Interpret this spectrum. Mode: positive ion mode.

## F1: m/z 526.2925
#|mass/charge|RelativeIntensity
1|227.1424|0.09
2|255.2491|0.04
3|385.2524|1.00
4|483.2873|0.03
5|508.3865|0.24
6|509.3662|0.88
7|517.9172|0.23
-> Ion formula probably C27H45NO7P+. A better scan would help confirm this. Much of the strong signal is not assigned to this ion. Retention time: 15.6 min.

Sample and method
Species: Homo sapiens
Instrument: LTQ Orbitrap Velos
Run details: method: lipidomics, positive mode, HSS T3 column, LTQ Orbitrap Velos; extract: MPLEx chloroform phase (lipids); treatment: mock infection; time: 48 h; material: primary human microvascular endothelial cells
Project: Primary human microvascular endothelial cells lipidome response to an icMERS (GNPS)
